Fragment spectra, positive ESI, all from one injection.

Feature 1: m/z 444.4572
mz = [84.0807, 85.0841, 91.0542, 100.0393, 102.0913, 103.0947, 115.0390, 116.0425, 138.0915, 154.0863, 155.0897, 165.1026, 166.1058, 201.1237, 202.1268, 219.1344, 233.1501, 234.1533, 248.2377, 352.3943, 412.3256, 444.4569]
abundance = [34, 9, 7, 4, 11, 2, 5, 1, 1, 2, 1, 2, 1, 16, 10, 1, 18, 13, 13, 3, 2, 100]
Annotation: Ion formula probably C31H58N+. It comes off at 10.6 min.

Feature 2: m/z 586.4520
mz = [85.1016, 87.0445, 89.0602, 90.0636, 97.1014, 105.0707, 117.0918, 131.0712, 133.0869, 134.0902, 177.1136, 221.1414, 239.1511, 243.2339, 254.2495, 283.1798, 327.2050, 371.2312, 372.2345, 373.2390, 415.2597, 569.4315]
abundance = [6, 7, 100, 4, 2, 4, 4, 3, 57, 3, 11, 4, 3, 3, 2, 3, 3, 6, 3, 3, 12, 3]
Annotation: Likely formula C29H60O10 ([M+NH4]+, ion C29H64NO10+). Likely class: Organooxygen compounds. This scan alone may not settle the call. Confidence 0.89. It comes off at 10.6 min.
Possible structures for C29H60O10 [M+NH4]+ (probability): CCCCCCCCCCCOCCOCCOCCOCCOCCOCCOCCOCCOCCO: 15% | CCCCCCCCCC(C)OCCOCCOCCOCCOCCOCCOCCOCCOCCO (in silico): 4% | not listed: 81%
Annotated peaks: m/z 85.1016 C6H13+ | m/z 87.0445 C4H7O2+ | m/z 89.0602 C4H9O2+ | m/z 133.0869 C6H13O3+

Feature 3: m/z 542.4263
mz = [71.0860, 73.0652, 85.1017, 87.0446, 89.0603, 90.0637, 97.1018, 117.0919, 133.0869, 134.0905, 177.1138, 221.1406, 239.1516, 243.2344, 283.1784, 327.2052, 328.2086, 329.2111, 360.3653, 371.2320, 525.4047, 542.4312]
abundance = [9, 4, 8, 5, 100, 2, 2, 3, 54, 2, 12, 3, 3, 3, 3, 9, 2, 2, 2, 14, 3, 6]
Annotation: Ion formula probably C27H60NO9+. This spectrum alone may not be enough to confirm it. Confidence 0.54. It comes off at 10.6 min.
Possible structures for C27H56O9 [M+NH4]+ (probability): CCCOC(C)COC(C)COC(C)COC(C)COC(C)COC(C)COC(C)COC(C)CO: 10% | CC(O)COC(C)COC(C)COC(C)COC(C)COC(C)COC(C)COC(C)COC(C)C (in silico): 7% | not listed: 83%
Annotated peaks: m/z 71.0860 C5H11+ | m/z 73.0652 C4H9O+ | m/z 85.1017 C6H13+ | m/z 87.0446 C4H7O2+ | m/z 89.0603 C4H9O2+ | m/z 133.0869 C6H13O3+ | m/z 542.4312 precursor

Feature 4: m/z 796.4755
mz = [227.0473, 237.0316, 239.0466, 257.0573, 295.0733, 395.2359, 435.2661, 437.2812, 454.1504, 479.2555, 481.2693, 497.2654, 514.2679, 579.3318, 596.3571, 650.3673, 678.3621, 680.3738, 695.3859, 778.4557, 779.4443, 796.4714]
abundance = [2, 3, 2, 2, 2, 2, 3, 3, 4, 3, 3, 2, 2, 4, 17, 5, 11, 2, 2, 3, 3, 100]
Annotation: No annotation. It comes off at 10.6 min.

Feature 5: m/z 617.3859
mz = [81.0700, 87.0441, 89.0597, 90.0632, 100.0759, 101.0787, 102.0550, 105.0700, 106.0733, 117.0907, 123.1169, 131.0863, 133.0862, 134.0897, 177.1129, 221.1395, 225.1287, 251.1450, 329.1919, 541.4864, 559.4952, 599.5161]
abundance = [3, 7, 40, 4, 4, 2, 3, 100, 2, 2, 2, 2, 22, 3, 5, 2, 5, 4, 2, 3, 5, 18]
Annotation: Low-mass fragments fit 133.0862 C6H13O3+, 105.0700 C8H9+, 89.0597 C4H9O2+, 87.0441 C4H7O2+. Commonly read as 133.0862 (polyethylene glycol unit), 89.0597 (polyethylene glycol unit), though other structures fit. It comes off at 10.6 min.

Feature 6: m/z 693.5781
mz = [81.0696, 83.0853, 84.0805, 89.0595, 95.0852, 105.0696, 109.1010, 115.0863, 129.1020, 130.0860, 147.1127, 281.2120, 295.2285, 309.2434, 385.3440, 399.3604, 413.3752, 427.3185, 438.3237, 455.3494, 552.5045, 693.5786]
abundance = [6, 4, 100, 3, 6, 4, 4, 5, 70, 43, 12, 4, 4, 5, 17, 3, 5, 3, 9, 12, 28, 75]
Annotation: Ion formula probably C41H77N2O6+. This scan alone may not settle the call. Confidence 0.60. It comes off at 10.7 min.
Annotated peaks: m/z 81.0696 C6H9+ | m/z 84.0805 C5H10N+ | m/z 95.0852 C7H11+ | m/z 115.0863 C5H11N2O+ | m/z 129.1020 C6H13N2O+ | m/z 130.0860 C6H12NO2+ | m/z 147.1127 C6H15N2O2+ | m/z 309.2434 C19H33O3+ | m/z 385.3440 C22H45N2O3+ | m/z 413.3752 C24H49N2O3+ | m/z 455.3494 C25H47N2O5+ | m/z 693.5786 precursor

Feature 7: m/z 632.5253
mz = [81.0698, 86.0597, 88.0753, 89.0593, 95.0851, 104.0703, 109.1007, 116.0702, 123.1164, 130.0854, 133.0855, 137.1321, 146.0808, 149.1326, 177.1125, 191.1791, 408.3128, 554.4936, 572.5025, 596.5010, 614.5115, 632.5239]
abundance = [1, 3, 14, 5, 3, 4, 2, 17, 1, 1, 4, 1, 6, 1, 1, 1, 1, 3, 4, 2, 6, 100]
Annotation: Ion formula probably C39H70NO5+. Confidence 0.61. It comes off at 10.7 min.
Annotated peaks: m/z 81.0698 C6H9+ | m/z 86.0597 C4H8NO+ | m/z 88.0753 C4H10NO+ | m/z 95.0851 C7H11+ | m/z 104.0703 C4H10NO2+ | m/z 109.1007 C8H13+ | m/z 116.0702 C5H10NO2+ | m/z 123.1164 C9H15+ | m/z 130.0854 C6H12NO2+ | m/z 137.1321 C10H17+ | m/z 146.0808 C6H12NO3+ | m/z 149.1326 C11H17+ | m/z 191.1791 C14H23+ | m/z 554.4936 C37H64NO2+ (loss of C2H6O3) | m/z 572.5025 C37H66NO3+ (loss of C2H4O2) | m/z 632.5239 precursor

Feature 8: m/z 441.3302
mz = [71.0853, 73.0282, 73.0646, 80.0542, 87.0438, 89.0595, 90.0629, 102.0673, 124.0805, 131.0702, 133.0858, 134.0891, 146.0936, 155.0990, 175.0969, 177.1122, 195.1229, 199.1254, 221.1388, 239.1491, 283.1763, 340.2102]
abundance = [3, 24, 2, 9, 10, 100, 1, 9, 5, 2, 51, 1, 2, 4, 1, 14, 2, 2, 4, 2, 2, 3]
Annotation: Low-mass fragments fit 133.0858 C6H13O3+, 89.0595 C4H9O2+, 87.0438 C4H7O2+, 73.0282 C3H5O2+. Commonly read as 133.0858 (polyethylene glycol unit), 89.0595 (polyethylene glycol unit), though other structures fit. It comes off at 10.7 min.

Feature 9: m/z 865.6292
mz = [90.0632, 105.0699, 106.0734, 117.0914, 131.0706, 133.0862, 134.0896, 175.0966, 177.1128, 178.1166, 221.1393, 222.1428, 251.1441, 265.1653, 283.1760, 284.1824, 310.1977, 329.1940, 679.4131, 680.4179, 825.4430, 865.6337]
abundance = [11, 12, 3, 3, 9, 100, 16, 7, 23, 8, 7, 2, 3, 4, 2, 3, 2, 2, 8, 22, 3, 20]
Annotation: Likely formula C42H86O16 ([M+NH4]+, ion C42H90NO16+). What was isolated is the M+1 isotope of that ion. Confidence 0.75. It comes off at 10.7 min.

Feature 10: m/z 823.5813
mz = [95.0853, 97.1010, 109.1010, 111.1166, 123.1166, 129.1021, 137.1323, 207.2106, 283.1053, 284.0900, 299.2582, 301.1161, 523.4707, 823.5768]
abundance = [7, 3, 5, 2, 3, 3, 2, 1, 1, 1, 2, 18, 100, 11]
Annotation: [M+H]+ of C42H83N2O11P; a weak lead is CCCCCCCCCCCCCCC(=O)OCC(COP(=O)(O)OCC(O)COC(=O)C(N)CCCCN)OC(=O)CCCCCCCCCCCCCC or something close to it. Likely class: Glycerophospholipids. Confidence 0.52. It comes off at 10.8 min.
Possible structures for C42H83N2O11P [M+H]+ (probability): CCCCCCCCCCCCCCC(=O)OCC(COP(=O)(O)OCC(O)COC(=O)C(N)CCCCN)OC(=O)CCCCCCCCCCCCCC: 32% | CC(C)CCCCCCCCCCCC(=O)OCC(COP(=O)(O)OCC(O)COC(=O)C(N)CCCCN)OC(=O)CCCCCCCCCCCC(C)C (in silico): 6% | not listed: 62%
Annotated peaks: m/z 95.0853 C7H11+ | m/z 109.1010 C8H13+ | m/z 301.1161 C9H22N2O7P+ | m/z 523.4707 C33H63O4+ | m/z 823.5768 precursor

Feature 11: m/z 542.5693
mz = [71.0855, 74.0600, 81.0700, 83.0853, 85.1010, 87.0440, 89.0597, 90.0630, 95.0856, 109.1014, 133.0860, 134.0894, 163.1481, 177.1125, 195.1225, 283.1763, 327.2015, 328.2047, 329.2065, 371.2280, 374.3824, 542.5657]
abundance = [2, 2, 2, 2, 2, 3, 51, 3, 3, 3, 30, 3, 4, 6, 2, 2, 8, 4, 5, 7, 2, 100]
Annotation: Low-mass fragments fit 163.1481 C12H19+, 133.0860 C6H13O3+, 95.0856 C7H11+, 89.0597 C4H9O2+, 87.0440 C4H7O2+. Commonly read as 133.0860 (polyethylene glycol unit), 89.0597 (polyethylene glycol unit), though other structures fit. It comes off at 10.8 min.

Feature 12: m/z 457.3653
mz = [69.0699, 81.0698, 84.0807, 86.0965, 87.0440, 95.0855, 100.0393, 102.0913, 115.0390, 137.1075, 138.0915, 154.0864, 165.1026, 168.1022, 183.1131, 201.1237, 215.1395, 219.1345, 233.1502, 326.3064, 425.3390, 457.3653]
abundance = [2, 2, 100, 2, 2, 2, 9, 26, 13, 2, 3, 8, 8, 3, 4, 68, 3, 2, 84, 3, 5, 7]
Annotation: Likely formula C25H48N2O5 ([M+H]+, ion C25H49N2O5+). Confidence 0.86. It comes off at 10.9 min.
Annotated peaks: m/z 84.0807 C5H10N+ | m/z 100.0393 C4H6NO2+ | m/z 102.0913 C5H12NO+ | m/z 115.0390 C5H7O3+ | m/z 154.0864 C8H12NO2+ | m/z 165.1026 C9H13N2O+ | m/z 201.1237 C9H17N2O3+ | m/z 233.1502 C10H21N2O4+ | m/z 425.3390 C24H45N2O4+ (loss of CH4O) | m/z 457.3653 precursor

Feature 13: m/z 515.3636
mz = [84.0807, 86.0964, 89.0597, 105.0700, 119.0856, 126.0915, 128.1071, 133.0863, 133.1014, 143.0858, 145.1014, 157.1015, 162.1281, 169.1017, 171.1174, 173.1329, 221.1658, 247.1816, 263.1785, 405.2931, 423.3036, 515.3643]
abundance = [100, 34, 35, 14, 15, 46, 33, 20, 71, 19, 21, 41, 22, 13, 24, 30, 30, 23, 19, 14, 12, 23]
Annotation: Low-mass fragments fit 173.1329 C13H17+, 171.1174 C13H15+, 169.1017 C13H13+, 162.1281 C11H16N+, 157.1015 C12H13+, 145.1014 C11H13+, 143.0858 C11H11+, 133.1014 C10H13+, 133.0863 C6H13O3+, 128.1071 C7H14NO+, 126.0915 C7H12NO+, 119.0856 C9H11+, 105.0700 C8H9+, 89.0597 C4H9O2+, 86.0964 C5H12N+, 84.0807 C5H10N+. Commonly read as 133.0863 (polyethylene glycol unit), 89.0597 (polyethylene glycol unit), 86.0964 (leucine or isoleucine immonium), though other structures fit. It comes off at 10.9 min.

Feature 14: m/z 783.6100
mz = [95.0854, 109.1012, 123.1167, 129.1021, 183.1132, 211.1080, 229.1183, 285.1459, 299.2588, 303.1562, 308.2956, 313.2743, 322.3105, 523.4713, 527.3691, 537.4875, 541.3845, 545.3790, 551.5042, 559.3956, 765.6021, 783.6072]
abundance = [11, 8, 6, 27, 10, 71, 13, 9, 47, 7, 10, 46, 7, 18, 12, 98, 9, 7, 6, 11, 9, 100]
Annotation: Low-mass fragments fit 129.1021 C6H13N2O+, 123.1167 C9H15+, 109.1012 C8H13+, 95.0854 C7H11+. It comes off at 10.9 min.

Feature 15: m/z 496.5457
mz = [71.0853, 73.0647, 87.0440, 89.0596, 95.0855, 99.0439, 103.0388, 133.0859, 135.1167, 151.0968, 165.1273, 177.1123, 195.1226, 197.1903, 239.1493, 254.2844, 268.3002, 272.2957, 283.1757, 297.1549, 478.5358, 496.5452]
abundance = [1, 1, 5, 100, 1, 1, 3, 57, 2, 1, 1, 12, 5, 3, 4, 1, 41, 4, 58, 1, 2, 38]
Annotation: Low-mass fragments fit 133.0859 C6H13O3+, 89.0596 C4H9O2+. Commonly read as 133.0859 (polyethylene glycol unit), 89.0596 (polyethylene glycol unit), though other structures fit. It comes off at 10.9 min.

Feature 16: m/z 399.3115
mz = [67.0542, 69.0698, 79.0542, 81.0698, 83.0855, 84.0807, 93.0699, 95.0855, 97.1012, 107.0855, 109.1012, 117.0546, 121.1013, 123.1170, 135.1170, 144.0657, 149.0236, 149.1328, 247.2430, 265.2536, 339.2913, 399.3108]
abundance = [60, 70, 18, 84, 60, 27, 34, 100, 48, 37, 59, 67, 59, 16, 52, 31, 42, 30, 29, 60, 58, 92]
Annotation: Low-mass fragments fit 149.1328 C11H17+, 144.0657 C6H10NO3+, 135.1170 C10H15+, 123.1170 C9H15+, 121.1013 C9H13+, 117.0546 C5H9O3+, 109.1012 C8H13+, 107.0855 C8H11+, 97.1012 C7H13+, 95.0855 C7H11+, 93.0699 C7H9+, 84.0807 C5H10N+, 83.0855 C6H11+, 81.0698 C6H9+, 79.0542 C6H7+, 69.0698 C5H9+, 67.0542 C5H7+. Commonly read as 84.0807 (lysine or pipecolate immonium), though other structures fit. It comes off at 10.9 min.

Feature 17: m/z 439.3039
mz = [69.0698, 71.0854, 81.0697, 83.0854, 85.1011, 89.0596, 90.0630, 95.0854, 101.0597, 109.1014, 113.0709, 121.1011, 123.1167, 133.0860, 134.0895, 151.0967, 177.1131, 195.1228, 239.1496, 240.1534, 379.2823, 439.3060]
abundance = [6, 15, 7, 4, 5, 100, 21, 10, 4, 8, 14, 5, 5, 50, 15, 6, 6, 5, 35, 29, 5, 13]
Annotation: Ion formula probably C23H44NaO6+. Confidence 0.69. It comes off at 10.9 min.
Annotated peaks: m/z 69.0698 C5H9+ | m/z 71.0854 C5H11+ | m/z 81.0697 C6H9+ | m/z 83.0854 C6H11+ | m/z 85.1011 C6H13+ | m/z 95.0854 C7H11+ | m/z 101.0597 C5H9O2+ | m/z 109.1014 C8H13+ | m/z 121.1011 C9H13+ | m/z 123.1167 C9H15+ | m/z 151.0967 C6H15O4+ | m/z 195.1228 C8H19O5+ | m/z 239.1496 C10H23O6+ | m/z 379.2823 C21H40NaO4+ (loss of C2H4O2) | m/z 439.3060 precursor

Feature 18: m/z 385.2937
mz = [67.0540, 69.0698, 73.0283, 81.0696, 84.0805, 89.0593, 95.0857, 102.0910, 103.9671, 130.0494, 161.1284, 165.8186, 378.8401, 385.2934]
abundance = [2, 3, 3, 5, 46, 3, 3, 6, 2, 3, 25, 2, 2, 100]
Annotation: Low-mass fragments fit 161.1284 C7H17N2O2+, 130.0494 C5H8NO3+, 95.0857 C7H11+, 89.0593 C4H9O2+, 84.0805 C5H10N+, 81.0696 C6H9+, 73.0283 C3H5O2+, 69.0698 C5H9+. Commonly read as 84.0805 (lysine or pipecolate immonium), though other structures fit. It comes off at 11.0 min.

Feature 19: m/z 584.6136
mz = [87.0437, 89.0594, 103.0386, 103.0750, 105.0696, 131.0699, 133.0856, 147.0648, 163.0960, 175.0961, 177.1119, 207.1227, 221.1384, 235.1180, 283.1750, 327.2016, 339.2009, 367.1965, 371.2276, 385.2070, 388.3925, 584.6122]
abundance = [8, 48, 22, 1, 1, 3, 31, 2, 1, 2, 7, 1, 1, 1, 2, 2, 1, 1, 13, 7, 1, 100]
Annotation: Low-mass fragments fit 103.0386 C4H7O3+, 89.0594 C4H9O2+, 87.0437 C4H7O2+. Commonly read as 89.0594 (polyethylene glycol unit), though other structures fit. It comes off at 11.0 min.

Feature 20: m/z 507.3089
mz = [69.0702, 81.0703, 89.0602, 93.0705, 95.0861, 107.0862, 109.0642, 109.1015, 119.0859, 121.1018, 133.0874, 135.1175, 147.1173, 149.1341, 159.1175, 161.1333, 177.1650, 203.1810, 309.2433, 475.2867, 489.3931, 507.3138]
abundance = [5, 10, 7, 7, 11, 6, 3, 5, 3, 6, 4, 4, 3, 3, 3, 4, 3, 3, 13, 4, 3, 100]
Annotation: Low-mass fragments fit 159.1175 C12H15+, 147.1173 C11H15+, 135.1175 C10H15+, 121.1018 C9H13+, 119.0859 C9H11+, 109.1015 C8H13+, 107.0862 C8H11+, 95.0861 C7H11+, 93.0705 C7H9+, 89.0602 C4H9O2+, 81.0703 C6H9+, 69.0702 C5H9+. Commonly read as 89.0602 (polyethylene glycol unit), though other structures fit. It comes off at 11.3 min.

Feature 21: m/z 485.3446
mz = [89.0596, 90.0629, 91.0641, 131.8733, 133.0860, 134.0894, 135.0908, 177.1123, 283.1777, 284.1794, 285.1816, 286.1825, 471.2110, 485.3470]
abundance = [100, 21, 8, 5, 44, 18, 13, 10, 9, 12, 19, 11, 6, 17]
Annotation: Low-mass fragments fit 133.0860 C6H13O3+, 89.0596 C4H9O2+. Commonly read as 133.0860 (polyethylene glycol unit), 89.0596 (polyethylene glycol unit), though other structures fit. It comes off at 11.4 min.

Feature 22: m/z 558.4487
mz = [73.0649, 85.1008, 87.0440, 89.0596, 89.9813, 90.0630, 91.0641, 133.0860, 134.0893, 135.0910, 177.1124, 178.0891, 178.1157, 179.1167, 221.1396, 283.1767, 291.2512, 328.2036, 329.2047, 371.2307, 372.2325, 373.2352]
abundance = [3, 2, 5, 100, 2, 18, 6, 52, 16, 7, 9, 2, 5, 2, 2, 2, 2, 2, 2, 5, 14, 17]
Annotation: Ion formula probably C28H62NO9+. What was isolated is the M+2 isotope of that ion. Confidence 0.71. It comes off at 11.4 min.

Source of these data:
Organism or sample type: Streptomyces coelicolor
Acquired on: Orbitrap ID-X
Extract: butanol
Method: Orbitrap ID-X LC-MS/MS
Project: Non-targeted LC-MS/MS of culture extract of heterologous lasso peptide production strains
